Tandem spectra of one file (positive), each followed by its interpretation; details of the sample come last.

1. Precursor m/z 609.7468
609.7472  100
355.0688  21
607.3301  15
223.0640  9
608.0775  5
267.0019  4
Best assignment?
Reads as siloxane background ion. Estimated probability 0.95. Elutes at 626 s.

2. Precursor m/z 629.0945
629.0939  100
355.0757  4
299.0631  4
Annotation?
Reads as siloxane background ion. A better scan would help confirm this. Estimated probability 0.90. Elutes at 640 s.

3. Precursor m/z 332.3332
240.2692  100 = C16H34N+ loss of C7H8
332.3327  82 = C23H42N+ precursor
91.0529  71 = C7H7+
241.2728  15
92.0578  9
What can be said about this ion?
[M]+ of C23H42N; a weak lead is Benzyl-dimethyl-tetradecylammonium, CCCCCCCCCCCCCC[N+](C)(C)Cc1ccccc1 or something close to it. Estimated probability 0.65. Elutes at 430 s.
Structure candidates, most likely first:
- Benzyl-dimethyl-tetradecylammonium, CCCCCCCCCCCCCC[N+](C)(C)Cc1ccccc1 as [M]+: 36%
- N-benzylhexadecan-1-amine, CCCCCCCCCCCCCCCCNCc1ccccc1 as [M+H]+: 3%
- something else: 61%

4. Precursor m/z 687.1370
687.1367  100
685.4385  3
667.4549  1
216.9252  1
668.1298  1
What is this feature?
Reads as inorganic or metal-containing ion. A better scan would help confirm this. Estimated probability 0.73. Elutes at 696 s.

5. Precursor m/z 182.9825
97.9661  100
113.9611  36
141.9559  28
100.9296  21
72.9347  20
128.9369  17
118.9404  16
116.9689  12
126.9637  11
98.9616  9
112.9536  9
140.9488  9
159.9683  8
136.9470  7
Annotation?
Reads as inorganic or metal-containing ion. Estimated probability 0.80. Elutes at 744 s.

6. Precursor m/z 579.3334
262.9948  100
180.9885  67 = C4H6O6P+
235.0004  26
244.9830  21 = C8H6O7P+
216.9887  18 = C7H6O6P+
263.9995  10
319.0555  10
237.0521  9
219.0038  8 = C7H8O6P+
162.9792  7 = C4H4O5P+
134.9819  6 = C3H4O4P+
275.0689  5
152.9945  4 = C3H6O5P+
449.1921  4 = C20H34O9P+ loss of C8H18O
What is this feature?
Ion formula probably C28H52O10P+. A better scan would help confirm this. Estimated probability 0.73. Elutes at 496 s.
Structure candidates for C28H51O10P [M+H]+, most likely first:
- CCCCOC(=O)CC(C(=O)OCCCC)P(=O)(OCCCC)C(CC(=O)OCCCC)C(=O)OCCCC (in silico): 11%
- something else: 89%

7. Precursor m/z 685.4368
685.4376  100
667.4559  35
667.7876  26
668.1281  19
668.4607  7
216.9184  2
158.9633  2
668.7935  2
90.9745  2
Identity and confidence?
Ion formula probably C42H63NaO4P+. Another ion of the same compound would help confirm this. Elutes at 686 s.

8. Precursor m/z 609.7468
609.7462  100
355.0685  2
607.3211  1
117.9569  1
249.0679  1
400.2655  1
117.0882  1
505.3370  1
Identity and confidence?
Reads as siloxane background ion. A better scan would help confirm this. Estimated probability 0.93. Elutes at 631 s.

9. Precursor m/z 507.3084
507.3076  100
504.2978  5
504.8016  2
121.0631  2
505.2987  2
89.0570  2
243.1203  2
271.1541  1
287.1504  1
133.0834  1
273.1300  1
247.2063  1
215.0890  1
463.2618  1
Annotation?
Formula: undetermined. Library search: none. Elutes at 423 s.

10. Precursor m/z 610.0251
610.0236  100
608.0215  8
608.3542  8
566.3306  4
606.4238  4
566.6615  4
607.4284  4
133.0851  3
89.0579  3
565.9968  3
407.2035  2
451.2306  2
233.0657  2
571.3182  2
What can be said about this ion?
Fragments with one fitting formula: 89.0579 C4H9O2+. Formula: undetermined. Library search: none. Elutes at 414 s.

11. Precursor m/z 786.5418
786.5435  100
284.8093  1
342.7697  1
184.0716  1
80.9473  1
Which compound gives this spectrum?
Ion formula probably C44H78NNaO7P+. Another ion of the same compound would help confirm this. Elutes at 575 s.

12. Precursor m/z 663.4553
495.2664  100 = C30H40O4P+ loss of C12H24
551.3292  75 = C34H48O4P+ loss of C8H16
380.2442  49
438.2850  48
447.2950  47 = C27H44O3P+
438.7896  44
439.2039  41 = C26H32O4P+
552.3332  37
607.3914  36 = C38H56O4P+ loss of C4H8
467.3059  31
389.2517  31
496.8329  27
496.2663  26
663.4549  25 = C42H64O4P+ precursor
Which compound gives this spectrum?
Ion formula probably C42H64O4P+. Likely class: Organic phosphoric acids and derivatives. Estimated probability 0.59. Elutes at 688 s.
Structure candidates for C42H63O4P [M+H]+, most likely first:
- Tris(2,4-di-tert-butylphenyl)phosphate, CC(C)(C)c1ccc(OP(=O)(Oc2ccc(C(C)(C)C)cc2C(C)(C)C)Oc2ccc(C(C)(C)C)cc2C(C)(C)C)c(C(C)(C)C)c1: 47%
- something else: 53%

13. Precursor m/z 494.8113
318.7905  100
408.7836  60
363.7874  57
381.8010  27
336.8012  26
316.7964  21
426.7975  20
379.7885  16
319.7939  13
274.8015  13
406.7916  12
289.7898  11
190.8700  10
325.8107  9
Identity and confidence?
Reads as inorganic or metal-containing ion. Estimated probability 0.80. Elutes at 662 s.

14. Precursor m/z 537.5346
282.2771  100 = C18H36NO+
283.2806  21
281.2937  19 = C18H37N2+
299.3020  16 = C18H39N2O+
318.7907  14
363.7872  11
408.7856  10
381.7951  6
453.7836  5
426.7965  5
300.3070  4
337.8091  4
319.7988  3
379.7792  3
Annotation?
[M+H]+ of C34H68N2O2; a weak lead is N-[2-(hexadecanoylamino)ethyl]hexadecanamide, CCCCCCCCCCCCCCCC(=O)NCCNC(=O)CCCCCCCCCCCCCCC or something close to it. Estimated probability 0.65. Elutes at 684 s.
Structure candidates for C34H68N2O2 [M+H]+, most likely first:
- N-[2-(hexadecanoylamino)ethyl]hexadecanamide, CCCCCCCCCCCCCCCC(=O)NCCNC(=O)CCCCCCCCCCCCCCC: 65%
- something else: 35%

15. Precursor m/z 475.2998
251.0458  100
307.1108  89 = C16H20O4P+ loss of C12H24
363.1736  73 = C20H28O4P+ loss of C8H16
308.1101  17
364.1734  13
473.3499  9
472.3730  8
475.3055  5
Which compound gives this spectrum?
Likely formula C28H43O4P ([M+H]+, ion C28H44O4P+). Estimated probability 0.89. Elutes at 480 s.
Structure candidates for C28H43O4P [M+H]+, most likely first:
- bis(2,4-ditert-butylphenyl) hydrogen phosphate, CC(C)(C)c1ccc(OP(=O)(O)Oc2ccc(C(C)(C)C)cc2C(C)(C)C)c(C(C)(C)C)c1: 30%
- bis(2,6-ditert-butylphenyl) hydrogen phosphate, CC(C)(C)c1cccc(C(C)(C)C)c1OP(=O)(O)Oc1c(C(C)(C)C)cccc1C(C)(C)C: 7%
- CC(C)(C)CC(C)(C)c1ccc(OP(=O)(O)Oc2ccc(C(C)(C)CC(C)(C)C)cc2)cc1: 4%
- bis(3,5-ditert-butylphenyl) hydrogen phosphate, CC(C)(C)c1cc(OP(=O)(O)Oc2cc(C(C)(C)C)cc(C(C)(C)C)c2)cc(C(C)(C)C)c1: 3%
- something else: 56%

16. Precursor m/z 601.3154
601.3148  100 = C28H51NaO10P+ precursor
315.0970  44
259.0336  21
527.2411  20 = C24H41NaO9P+ loss of C4H10O
179.0666  17 = C8H12NaO3+
545.2518  17 = C24H43NaO10P+ loss of C4H8
499.2464  15
471.1797  10
316.1009  6
501.2592  6
528.2438  5
546.2558  5
443.1810  5 = C19H33NaO8P+ loss of C9H18O2
159.0169  4 = C4H9NaO3P+
Best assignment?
Ion formula probably C28H51NaO10P+. A better scan would help confirm this. Estimated probability 0.78. Elutes at 496 s.

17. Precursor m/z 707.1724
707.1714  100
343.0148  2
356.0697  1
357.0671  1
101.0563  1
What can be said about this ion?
Reads as siloxane background ion. A better scan would help confirm this. Estimated probability 0.89. Elutes at 573 s.

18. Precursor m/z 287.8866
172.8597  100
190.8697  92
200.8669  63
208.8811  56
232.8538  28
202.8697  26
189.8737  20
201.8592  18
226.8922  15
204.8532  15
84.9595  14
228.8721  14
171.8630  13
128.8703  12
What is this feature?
Reads as inorganic or metal-containing ion. Estimated probability 0.80. Elutes at 738 s.

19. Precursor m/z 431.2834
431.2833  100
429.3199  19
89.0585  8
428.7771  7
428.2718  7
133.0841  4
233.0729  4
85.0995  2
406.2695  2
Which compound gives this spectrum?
Fragments with one fitting formula: 89.0585 C4H9O2+, 85.0995 C6H13+. Formula: undetermined. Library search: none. Elutes at 433 s.

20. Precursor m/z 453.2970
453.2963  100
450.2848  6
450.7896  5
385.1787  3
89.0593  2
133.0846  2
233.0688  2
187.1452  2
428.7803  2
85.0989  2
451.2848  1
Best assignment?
Fragments with one fitting formula: 89.0593 C4H9O2+, 85.0989 C6H13+. Formula: undetermined. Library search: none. Elutes at 430 s.

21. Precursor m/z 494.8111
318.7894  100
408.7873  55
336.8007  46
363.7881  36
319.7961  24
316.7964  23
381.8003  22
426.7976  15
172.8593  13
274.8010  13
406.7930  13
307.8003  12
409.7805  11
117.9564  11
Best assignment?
Reads as inorganic or metal-containing ion. Estimated probability 0.80. Elutes at 631 s.

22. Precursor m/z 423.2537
180.9889  100 = C4H6O6P+
162.9783  41 = C4H4O5P+
134.9831  28 = C3H4O4P+
152.9937  21 = C3H6O5P+
181.9923  4
237.0525  4
198.9997  3
Annotation?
Tentatively dibutyl 2-dibutoxyphosphorylbutanedioate, CCCCOC(=O)CC(C(=O)OCCCC)P(=O)(OCCCC)OCCCC (C20H39O7P, [M+H]+). Estimated probability 0.64. Elutes at 451 s.
Structure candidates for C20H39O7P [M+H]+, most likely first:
- dibutyl 2-dibutoxyphosphorylbutanedioate, CCCCOC(=O)CC(C(=O)OCCCC)P(=O)(OCCCC)OCCCC: 64%
- something else: 36%

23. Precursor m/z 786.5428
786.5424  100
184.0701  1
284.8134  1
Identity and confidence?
Ion formula probably C44H78NNaO7P+. Another ion of the same compound would help confirm this. Estimated probability 0.77. Elutes at 576 s.

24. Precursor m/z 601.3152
601.3149  100 = C28H51NaO10P+ precursor
315.0968  45
259.0338  20
527.2419  18
545.2521  15 = C24H43NaO10P+ loss of C4H8
179.0670  14 = C8H12NaO3+
499.2460  13
471.1776  9 = C20H33NaO9P+ loss of C8H18O
316.0997  6
443.1829  5
501.2586  5
546.2590  5
528.2445  4
500.2518  4
Best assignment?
Ion formula probably C28H51NaO10P+. A better scan would help confirm this. Estimated probability 0.80. Elutes at 494 s.

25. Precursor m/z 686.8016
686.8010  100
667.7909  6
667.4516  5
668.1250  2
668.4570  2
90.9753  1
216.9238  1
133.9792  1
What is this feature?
Reads as inorganic or metal-containing ion. A better scan would help confirm this. Estimated probability 0.67. Elutes at 693 s.

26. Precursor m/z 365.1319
365.1311  100 = C20H22NaO5+ precursor
105.0302  12 = C5H6NaO+
243.0954  6 = C13H16NaO3+ loss of C7H6O2
163.0719  4 = C8H12NaO2+
160.9872  3
178.9971  2
106.0331  2
197.0083  1
244.0974  1
Identity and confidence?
Tentatively Di(propylene glycol) dibenzoate, CC(COCC(C)OC(=O)c1ccccc1)OC(=O)c1ccccc1 (C20H22O5, [M+Na]+). Estimated probability 0.54. Elutes at 407 s.
Structure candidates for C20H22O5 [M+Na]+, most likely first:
- Di(propylene glycol) dibenzoate, CC(COCC(C)OC(=O)c1ccccc1)OC(=O)c1ccccc1: 54%
- 2-(2-benzoyloxypropoxy)propyl benzoate, CC(COC(=O)c1ccccc1)OCC(C)OC(=O)c1ccccc1: 16%
- 2-(1-benzoyloxypropan-2-yloxy)propyl benzoate, CC(COC(=O)c1ccccc1)OC(C)COC(=O)c1ccccc1: 7%
- something else: 23%

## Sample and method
Organism: Homo sapiens
Mass spectrometer: maXis
Study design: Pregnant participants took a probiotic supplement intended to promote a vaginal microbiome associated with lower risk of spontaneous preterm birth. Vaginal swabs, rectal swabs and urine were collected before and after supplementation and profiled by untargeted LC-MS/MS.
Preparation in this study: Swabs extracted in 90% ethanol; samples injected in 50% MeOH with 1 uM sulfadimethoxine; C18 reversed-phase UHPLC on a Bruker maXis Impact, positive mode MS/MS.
Treatment: after probiotic supplement
Clinical group: pregnant
Material: vaginal swab
Method: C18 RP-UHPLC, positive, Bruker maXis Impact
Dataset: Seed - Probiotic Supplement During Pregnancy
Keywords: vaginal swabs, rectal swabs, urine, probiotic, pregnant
